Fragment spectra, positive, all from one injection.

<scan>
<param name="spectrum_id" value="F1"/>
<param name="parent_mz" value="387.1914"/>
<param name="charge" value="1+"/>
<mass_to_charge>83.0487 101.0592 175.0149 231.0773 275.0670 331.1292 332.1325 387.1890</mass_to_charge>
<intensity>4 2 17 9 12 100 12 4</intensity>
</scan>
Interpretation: Best ion formula, uncertain: C21H27N2O5+. This scan alone may not settle the call. tR 8.4 min.

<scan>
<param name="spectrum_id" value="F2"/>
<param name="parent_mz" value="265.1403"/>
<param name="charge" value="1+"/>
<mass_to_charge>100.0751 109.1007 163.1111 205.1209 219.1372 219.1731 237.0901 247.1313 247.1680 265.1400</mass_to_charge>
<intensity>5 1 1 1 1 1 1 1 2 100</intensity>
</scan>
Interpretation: Small ions: 109.1007 C8H13+, 100.0751 C5H10NO+. No formula scored well. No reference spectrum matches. tR 7.6 min.

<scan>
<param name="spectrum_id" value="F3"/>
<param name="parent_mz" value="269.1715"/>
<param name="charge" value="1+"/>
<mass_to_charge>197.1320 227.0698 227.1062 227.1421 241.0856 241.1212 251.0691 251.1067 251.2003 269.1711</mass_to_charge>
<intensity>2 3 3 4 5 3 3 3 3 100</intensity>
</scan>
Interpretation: No formula scored well. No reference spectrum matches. tR 7.7 min.

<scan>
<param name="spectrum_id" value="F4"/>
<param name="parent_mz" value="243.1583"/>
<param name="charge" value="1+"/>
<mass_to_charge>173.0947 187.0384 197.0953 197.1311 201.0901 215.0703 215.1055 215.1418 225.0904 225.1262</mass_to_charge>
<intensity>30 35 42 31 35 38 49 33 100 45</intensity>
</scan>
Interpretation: The ion is C13H23O4+. This scan alone may not settle the call. tR 7.7 min.

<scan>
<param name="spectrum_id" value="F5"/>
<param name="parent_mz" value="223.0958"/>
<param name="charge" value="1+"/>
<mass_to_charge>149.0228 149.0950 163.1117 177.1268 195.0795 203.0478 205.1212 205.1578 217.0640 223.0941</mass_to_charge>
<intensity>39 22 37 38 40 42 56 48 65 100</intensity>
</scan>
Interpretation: Likely formula C12H14O4 ([M+H]+, ion C12H15O4+). tR 7.8 min.

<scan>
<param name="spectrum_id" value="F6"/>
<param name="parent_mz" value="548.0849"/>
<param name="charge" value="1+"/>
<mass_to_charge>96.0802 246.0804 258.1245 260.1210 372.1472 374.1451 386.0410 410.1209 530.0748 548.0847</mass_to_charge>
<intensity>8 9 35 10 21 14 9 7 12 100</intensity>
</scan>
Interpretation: Losses from the precursor: H2O to 530.0748. Small ions: 96.0802 C6H10N+. No formula scored well. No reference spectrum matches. tR 7.5 min.

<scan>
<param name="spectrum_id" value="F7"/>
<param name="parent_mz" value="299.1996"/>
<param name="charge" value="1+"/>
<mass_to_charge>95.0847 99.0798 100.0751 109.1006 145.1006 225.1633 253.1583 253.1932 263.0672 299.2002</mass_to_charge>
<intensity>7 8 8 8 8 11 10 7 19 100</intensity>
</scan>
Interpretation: The ion is C20H27O2+. tR 8.2 min.
Fragment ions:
  299.2002: C20H27O2+ (precursor)
  253.1932: C19H25+ loss of CH2O2
  253.1583: C18H21O+ loss of C2H6O
  225.1633: C17H21+ loss of C3H6O2
  145.1006: C11H13+
  109.1006: C8H13+
  99.0798: C6H11O+
  95.0847: C7H11+
Possible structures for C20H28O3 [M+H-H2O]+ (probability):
  5,6-epoxyretinoate, CC(C=CC12OC1(C)CCCC2(C)C)=CC=CC(C)=CC(=O)O (25%)
  Helioscopinolide a, CC1=C2C=C3CCC4C(C)(C)C(O)CCC4(C)C3CC2OC1=O (5%)
  not listed (70%)

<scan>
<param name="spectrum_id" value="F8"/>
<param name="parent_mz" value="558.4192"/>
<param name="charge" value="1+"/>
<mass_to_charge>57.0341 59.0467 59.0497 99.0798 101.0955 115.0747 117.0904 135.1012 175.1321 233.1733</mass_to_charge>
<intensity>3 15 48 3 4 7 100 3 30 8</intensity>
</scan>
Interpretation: Likely PPG (9), CC(O)COC(C)COC(C)COC(C)COC(C)COC(C)COC(C)COC(C)COC(C)CO (C27H56O10, [M+NH4]+). tR 7.8 min.
Fragment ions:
  233.1733: C12H25O4+
  175.1321: C9H19O3+
  117.0904: C6H13O2+
  115.0747: C6H11O2+
  59.0497: C3H7O+
Possible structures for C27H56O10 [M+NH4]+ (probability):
  PPG (9), CC(O)COC(C)COC(C)COC(C)COC(C)COC(C)COC(C)COC(C)COC(C)CO (70%)
  not listed (30%)

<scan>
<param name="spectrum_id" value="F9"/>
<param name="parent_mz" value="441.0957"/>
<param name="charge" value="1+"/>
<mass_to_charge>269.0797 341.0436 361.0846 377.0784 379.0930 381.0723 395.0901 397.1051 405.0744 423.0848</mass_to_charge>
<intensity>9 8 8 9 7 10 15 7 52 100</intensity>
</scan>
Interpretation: Losses from the precursor: H2O to 423.0848, 2 H2O to 405.0744, CH2O2 to 395.0901. No formula scored well. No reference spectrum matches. tR 8.0 min.

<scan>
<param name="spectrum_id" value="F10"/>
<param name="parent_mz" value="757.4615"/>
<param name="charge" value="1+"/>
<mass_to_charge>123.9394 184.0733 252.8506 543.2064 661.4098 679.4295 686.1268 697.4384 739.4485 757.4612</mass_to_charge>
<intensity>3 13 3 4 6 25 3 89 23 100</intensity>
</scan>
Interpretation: Likely formula C42H64N2O10 ([M+H]+, ion C42H65N2O10+). tR 8.0 min.
Fragment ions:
  757.4612: C42H65N2O10+ (precursor)
  739.4485: C42H63N2O9+ loss of H2O
  697.4384: C40H61N2O8+ loss of C2H4O2
  679.4295: C40H59N2O7+ loss of C2H6O3
Possible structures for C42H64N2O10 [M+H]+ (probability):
  CNCCNCC1(O)C2OC(=O)C=C2C2C(CC3(O)C2(C)CCC2C3(O)CC3CC(C(C)C4CCCC4)CCC4C(O)CCC2(C=O)C34OC(C)=O)C1O (in silico) (5%)
  CNCCNCC1(O)C2OC(=O)C=C2C2C(CC3(OC(C)=O)C2(C)CCC2C3(O)CC3CC(C(C)C4CCCC4)CCC4C(O)CCC2(C=O)C34O)C1O (in silico) (3%)
  CNCCNCC1(O)C2OC(=O)C=C2C2C(CC3(O)C2(C)CCC2C3(O)CC3CC(C(C)C4CCCC4)CCC4C(OC(C)=O)CCC2(C=O)C34O)C1O (in silico) (3%)
  not listed (89%)

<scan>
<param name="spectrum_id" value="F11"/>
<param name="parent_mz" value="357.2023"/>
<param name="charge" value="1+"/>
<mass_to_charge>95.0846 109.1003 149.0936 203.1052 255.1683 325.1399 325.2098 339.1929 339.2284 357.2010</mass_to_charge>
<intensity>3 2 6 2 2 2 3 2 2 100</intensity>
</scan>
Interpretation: The ion is C20H30NaO4+. This scan alone may not settle the call. tR 8.2 min.

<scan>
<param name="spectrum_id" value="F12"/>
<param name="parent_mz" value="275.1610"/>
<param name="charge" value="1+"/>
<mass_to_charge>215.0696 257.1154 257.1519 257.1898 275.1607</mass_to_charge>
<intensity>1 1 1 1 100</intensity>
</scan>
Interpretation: The ion is C15H24NaO3+. Another ion of the same compound would help confirm this. tR 7.9 min.

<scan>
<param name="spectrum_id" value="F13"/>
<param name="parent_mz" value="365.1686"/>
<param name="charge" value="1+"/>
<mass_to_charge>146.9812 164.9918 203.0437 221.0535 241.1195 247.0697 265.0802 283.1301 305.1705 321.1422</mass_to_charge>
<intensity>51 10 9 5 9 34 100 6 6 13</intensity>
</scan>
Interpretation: Ranked ion formulas (unconfirmed): C14H31NaO7P+ (score 0.37, explains 76%). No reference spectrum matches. tR 7.3 min.

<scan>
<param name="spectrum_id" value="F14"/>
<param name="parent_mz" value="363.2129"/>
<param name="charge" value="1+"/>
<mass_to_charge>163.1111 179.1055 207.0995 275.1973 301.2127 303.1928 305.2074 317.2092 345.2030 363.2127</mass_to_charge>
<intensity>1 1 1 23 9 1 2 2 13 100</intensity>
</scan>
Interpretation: Likely formula C19H32O5 ([M+Na]+, ion C19H32NaO5+). tR 8.1 min.
Fragment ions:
  363.2127: C19H32NaO5+ (precursor)
  345.2030: C19H30NaO4+ loss of H2O
  305.2074: C17H30NaO3+ loss of C2H2O2
  301.2127: C18H30NaO2+ loss of CH2O3
  275.1973: C16H28NaO2+ loss of C3H4O3
  163.1111: C11H15O+

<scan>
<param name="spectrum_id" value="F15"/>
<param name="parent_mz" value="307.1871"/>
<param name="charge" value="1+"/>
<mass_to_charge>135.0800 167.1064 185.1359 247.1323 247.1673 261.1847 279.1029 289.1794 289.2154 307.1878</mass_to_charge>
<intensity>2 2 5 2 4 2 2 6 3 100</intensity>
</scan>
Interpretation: The ion is C16H28NaO4+. This scan alone may not settle the call. tR 8.1 min.

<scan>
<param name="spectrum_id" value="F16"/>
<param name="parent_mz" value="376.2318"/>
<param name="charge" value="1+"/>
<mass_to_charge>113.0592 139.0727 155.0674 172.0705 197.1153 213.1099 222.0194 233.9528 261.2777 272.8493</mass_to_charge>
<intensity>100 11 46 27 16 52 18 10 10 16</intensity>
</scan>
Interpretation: Best ion formula, uncertain: C18H34NO7+. Another ion of the same compound would help confirm this. tR 7.6 min.

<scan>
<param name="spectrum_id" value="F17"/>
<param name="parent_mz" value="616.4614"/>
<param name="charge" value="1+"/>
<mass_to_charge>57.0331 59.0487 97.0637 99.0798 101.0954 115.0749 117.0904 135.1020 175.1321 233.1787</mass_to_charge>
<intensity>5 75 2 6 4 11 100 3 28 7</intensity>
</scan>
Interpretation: Likely PPG (10), CC(O)COC(C)COC(C)COC(C)COC(C)COC(C)COC(C)COC(C)COC(C)COC(C)CO (C30H62O11, [M+NH4]+). tR 8.3 min.
Fragment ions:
  175.1321: C9H19O3+
  117.0904: C6H13O2+
  115.0749: C6H11O2+
  101.0954: C6H13O+
  99.0798: C6H11O+
  59.0487: C3H7O+
  57.0331: C3H5O+
Possible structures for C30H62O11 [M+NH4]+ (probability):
  PPG (10), CC(O)COC(C)COC(C)COC(C)COC(C)COC(C)COC(C)COC(C)COC(C)COC(C)CO (80%)
  CC(O)COC(C)COC(C)COC(C)COC(C)COCC(C)OCC(C)OCC(C)OCC(C)OCC(C)O (6%)
  not listed (14%)

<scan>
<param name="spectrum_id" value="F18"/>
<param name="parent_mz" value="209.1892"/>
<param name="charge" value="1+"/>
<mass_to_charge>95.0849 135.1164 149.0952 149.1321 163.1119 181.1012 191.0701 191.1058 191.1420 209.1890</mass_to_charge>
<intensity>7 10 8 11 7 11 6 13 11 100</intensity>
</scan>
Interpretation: The ion is C14H25O+. tR 8.4 min.

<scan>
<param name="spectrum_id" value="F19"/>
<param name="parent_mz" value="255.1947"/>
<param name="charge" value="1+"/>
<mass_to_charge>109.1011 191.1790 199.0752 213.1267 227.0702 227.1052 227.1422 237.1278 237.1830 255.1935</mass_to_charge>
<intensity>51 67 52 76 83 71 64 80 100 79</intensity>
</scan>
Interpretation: The ion is C15H27O3+. tR 8.1 min.

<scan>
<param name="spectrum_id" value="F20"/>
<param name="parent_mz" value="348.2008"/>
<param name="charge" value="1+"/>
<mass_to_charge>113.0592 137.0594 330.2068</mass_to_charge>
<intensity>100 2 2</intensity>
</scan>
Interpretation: Best ion formula, uncertain: C16H30NO7+. This scan alone may not settle the call. tR 7.7 min.
Fragment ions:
  113.0592: C6H9O2+

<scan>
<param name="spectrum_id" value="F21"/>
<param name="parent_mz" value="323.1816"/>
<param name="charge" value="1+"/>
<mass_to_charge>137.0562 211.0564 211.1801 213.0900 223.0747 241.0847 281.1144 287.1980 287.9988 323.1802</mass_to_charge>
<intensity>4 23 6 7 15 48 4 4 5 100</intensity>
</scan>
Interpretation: No formula scored well. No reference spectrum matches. tR 8.4 min.

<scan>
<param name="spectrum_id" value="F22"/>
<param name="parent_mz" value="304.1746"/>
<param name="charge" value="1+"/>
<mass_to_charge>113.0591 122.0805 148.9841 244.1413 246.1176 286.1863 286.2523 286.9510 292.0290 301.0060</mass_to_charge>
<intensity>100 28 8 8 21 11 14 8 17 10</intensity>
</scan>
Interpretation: Best ion formula, uncertain: C14H26NO6+. tR 7.6 min.
Fragment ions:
  122.0805: C4H12NO3+
  113.0591: C6H9O2+
Possible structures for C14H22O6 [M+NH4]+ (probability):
  C=C(C)C(=O)OCCOCCOCCOC(=O)C(=C)C (30%)
  not listed (70%)

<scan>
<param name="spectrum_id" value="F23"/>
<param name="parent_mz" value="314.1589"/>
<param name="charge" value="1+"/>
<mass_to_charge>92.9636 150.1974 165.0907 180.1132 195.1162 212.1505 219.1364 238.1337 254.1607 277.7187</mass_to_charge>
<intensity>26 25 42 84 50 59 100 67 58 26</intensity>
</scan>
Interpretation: Small ions: 165.0907 C10H13O2+. No formula scored well. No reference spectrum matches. tR 8.1 min.

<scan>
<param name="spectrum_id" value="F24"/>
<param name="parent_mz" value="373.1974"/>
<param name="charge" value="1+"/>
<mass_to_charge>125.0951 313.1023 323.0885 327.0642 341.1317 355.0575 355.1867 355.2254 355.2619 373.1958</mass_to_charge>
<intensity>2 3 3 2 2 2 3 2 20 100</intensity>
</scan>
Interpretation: Best ion formula, uncertain: C20H30NaO5+. tR 7.7 min.

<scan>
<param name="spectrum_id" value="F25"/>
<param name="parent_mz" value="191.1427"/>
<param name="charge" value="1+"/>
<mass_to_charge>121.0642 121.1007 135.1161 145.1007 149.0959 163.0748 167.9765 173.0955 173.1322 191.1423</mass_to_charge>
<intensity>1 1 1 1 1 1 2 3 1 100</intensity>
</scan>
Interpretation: The ion is C13H19O+. tR 8.1 min.
Fragment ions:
  191.1423: C13H19O+ (precursor)
  173.1322: C13H17+ loss of H2O
  149.0959: C10H13O+ loss of C3H6
  145.1007: C11H13+ loss of C2H6O
  135.1161: C10H15+ loss of C3H4O
  121.1007: C9H13+ loss of C4H6O
  121.0642: C8H9O+ loss of C5H10

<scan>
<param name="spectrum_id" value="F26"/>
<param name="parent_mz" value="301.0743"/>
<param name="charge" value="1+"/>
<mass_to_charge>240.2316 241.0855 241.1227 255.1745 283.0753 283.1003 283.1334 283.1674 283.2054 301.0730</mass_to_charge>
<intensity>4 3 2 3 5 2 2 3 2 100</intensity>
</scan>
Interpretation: Probably not a sample metabolite as such: calcium adduct ion, CaC12H20NO3Cl+. tR 7.4 min.

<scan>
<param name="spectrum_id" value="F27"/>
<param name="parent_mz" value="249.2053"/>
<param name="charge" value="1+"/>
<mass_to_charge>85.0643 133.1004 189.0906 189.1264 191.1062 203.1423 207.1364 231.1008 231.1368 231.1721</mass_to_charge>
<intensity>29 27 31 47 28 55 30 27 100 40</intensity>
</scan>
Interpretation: Best ion formula, uncertain: C13H29O4+. The call may need more than this one scan. tR 7.3 min.

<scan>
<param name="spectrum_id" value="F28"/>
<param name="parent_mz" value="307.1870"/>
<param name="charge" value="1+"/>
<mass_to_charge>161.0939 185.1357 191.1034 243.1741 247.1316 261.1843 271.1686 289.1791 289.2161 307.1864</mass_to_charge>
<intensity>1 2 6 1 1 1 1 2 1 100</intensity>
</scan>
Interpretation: Best ion formula, uncertain: C16H28NaO4+. tR 7.4 min.

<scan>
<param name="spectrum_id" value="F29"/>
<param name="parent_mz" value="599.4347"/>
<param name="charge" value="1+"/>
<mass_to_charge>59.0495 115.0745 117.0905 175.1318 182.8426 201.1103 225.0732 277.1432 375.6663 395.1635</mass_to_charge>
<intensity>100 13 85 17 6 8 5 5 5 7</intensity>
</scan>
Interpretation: Tentatively PPG (10), CC(O)COC(C)COC(C)COC(C)COC(C)COC(C)COC(C)COC(C)COC(C)COC(C)CO (C30H62O11, [M+H]+). tR 8.4 min.
Fragment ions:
  277.1432: C16H21O4+
  175.1318: C9H19O3+
  117.0905: C6H13O2+
  115.0745: C6H11O2+
  59.0495: C3H7O+
Possible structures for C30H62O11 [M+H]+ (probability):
  PPG (10), CC(O)COC(C)COC(C)COC(C)COC(C)COC(C)COC(C)COC(C)COC(C)COC(C)CO (69%)
  CC(O)COC(C)COC(C)COC(C)COC(C)COCC(C)OCC(C)OCC(C)OCC(C)OCC(C)O (5%)
  not listed (26%)

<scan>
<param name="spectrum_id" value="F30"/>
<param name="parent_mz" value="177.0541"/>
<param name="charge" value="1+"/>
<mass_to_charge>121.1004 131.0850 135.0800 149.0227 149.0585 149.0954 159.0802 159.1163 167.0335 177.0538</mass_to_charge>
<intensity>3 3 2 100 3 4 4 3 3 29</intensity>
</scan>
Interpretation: Tentatively Monoethyl phthalate, CCOC(=O)c1ccccc1C(=O)O (C10H10O4, [M+H-H2O]+). tR 7.8 min.
Fragment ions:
  177.0538: C10H9O3+ (precursor)
  149.0227: C8H5O3+ loss of C2H4
Possible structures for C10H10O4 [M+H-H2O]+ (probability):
  Monoethyl phthalate, CCOC(=O)c1ccccc1C(=O)O (65%)
  not listed (35%)

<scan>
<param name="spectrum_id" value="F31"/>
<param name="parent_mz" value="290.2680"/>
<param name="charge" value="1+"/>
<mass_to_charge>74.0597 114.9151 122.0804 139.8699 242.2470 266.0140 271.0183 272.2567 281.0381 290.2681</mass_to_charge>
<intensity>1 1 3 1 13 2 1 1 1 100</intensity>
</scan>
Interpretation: Tentatively N,N-bis(2-hydroxyethyl)dodecan-1-amine oxide, CCCCCCCCCCCC[N+]([O-])(CCO)CCO or a related isomer (C16H35NO3, [M+H]+). tR 7.5 min.
Fragment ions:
  290.2681: C16H36NO3+ (precursor)
  272.2567: C16H34NO2+ loss of H2O
  242.2470: C15H32NO+ loss of CH4O2
  122.0804: C4H12NO3+
  74.0597: C3H8NO+
Possible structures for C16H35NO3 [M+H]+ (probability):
  N,N-bis(2-hydroxyethyl)dodecan-1-amine oxide, CCCCCCCCCCCC[N+]([O-])(CCO)CCO (64%)
  not listed (36%)

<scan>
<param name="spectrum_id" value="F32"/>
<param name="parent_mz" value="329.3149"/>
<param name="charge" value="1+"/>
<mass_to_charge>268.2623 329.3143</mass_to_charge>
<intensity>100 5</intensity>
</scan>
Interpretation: Best ion formula, uncertain: C19H41N2O2+. tR 8.4 min.
Fragment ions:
  329.3143: C19H41N2O2+ (precursor)
  268.2623: C17H34NO+ loss of C2H7NO

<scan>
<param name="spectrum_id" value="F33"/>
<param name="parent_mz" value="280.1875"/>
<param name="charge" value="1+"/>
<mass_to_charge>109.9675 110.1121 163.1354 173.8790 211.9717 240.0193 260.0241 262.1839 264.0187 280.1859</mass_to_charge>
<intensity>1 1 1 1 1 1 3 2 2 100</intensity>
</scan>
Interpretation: The ion is C14H27NNaO3+. Another ion of the same compound would help confirm this. tR 8.0 min.

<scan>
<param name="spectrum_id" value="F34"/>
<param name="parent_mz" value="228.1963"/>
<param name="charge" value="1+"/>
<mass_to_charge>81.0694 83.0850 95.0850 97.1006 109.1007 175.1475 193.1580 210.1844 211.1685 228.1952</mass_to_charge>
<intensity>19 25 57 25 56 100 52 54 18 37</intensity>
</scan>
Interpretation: Losses from the precursor: NH3 to 211.1685, H2O to 210.1844, H2O + NH3 to 193.1580. Small ions: 109.1007 C8H13+, 97.1006 C7H13+, 95.0850 C7H11+, 83.0850 C6H11+, 81.0694 C6H9+. No formula scored well. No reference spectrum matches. tR 8.2 min.

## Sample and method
Source given for the study: environmental samples
MS platform: LTQ Orbitrap Elite
This injection: material: sea spray aerosol on filter
Dataset: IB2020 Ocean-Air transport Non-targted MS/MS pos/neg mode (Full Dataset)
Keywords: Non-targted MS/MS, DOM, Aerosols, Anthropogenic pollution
